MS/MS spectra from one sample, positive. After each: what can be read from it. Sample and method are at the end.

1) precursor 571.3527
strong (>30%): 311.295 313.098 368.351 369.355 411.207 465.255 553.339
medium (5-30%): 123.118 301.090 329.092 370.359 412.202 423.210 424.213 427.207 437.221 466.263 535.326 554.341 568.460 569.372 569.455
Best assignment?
Precursor loses H2O to 553.339. Retention time: 515 s.

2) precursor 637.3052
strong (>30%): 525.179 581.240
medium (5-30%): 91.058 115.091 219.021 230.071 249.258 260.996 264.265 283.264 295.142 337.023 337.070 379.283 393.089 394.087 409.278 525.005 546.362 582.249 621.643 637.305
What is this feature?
Precursor loses C4H8 to 581.240. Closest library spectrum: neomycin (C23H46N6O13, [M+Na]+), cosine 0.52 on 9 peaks; too weak to name it. Retention time: 521 s.

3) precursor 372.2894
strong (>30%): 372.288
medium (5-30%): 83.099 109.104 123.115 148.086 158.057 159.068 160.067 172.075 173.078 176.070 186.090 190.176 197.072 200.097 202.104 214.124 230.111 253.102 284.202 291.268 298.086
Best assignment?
Best ion formula, uncertain: C24H38NO2+. Retention time: 521 s.

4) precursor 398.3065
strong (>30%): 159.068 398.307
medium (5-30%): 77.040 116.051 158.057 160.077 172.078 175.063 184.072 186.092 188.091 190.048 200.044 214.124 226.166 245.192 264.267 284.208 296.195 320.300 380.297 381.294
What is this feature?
Precursor loses H2O to 380.297. Low-mass fragments fit 77.040 C6H5+. Retention time: 524 s.

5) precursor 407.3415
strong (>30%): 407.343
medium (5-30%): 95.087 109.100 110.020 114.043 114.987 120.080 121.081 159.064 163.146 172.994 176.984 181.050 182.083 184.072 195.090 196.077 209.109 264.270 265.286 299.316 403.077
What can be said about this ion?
Low-mass fragments fit 95.087 C7H11+. Retention time: 528 s.

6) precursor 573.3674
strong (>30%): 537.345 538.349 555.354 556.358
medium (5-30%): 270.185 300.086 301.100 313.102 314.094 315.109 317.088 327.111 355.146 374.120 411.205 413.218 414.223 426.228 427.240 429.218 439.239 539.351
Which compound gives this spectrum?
Precursor loses H2O to 555.354, 2 H2O to 537.345. Retention time: 541 s.

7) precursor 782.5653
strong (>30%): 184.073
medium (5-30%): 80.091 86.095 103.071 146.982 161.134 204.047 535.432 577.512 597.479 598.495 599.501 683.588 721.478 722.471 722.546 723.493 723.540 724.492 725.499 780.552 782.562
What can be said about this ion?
Tentatively the lipid PC 36:4 (C44H80NO8P, [M+H]+). (p = 0.52). Retention time: 542 s.
Peak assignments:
m/z 161.134 C12H17+
m/z 184.073 C5H15NO4P+
m/z 599.501 C39H67O4+
m/z 722.546 C42H77NO6P+
m/z 723.493 C41H72O8P+
m/z 724.492 C40H71NO8P+
m/z 782.562 C44H81NO8P+ (precursor)

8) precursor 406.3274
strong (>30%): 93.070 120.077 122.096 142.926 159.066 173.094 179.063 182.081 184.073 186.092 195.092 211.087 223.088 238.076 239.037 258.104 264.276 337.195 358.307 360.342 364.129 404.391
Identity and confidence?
Low-mass fragments fit 93.070 C7H9+. Retention time: 546 s.

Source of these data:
Study organism: Homo sapiens
Instrument: maXis
Preparation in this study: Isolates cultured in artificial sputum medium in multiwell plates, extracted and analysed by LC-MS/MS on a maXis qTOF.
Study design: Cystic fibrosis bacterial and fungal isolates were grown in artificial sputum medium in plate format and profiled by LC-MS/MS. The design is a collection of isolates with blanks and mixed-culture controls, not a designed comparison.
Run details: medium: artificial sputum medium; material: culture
Study: CF Strains ASM Media
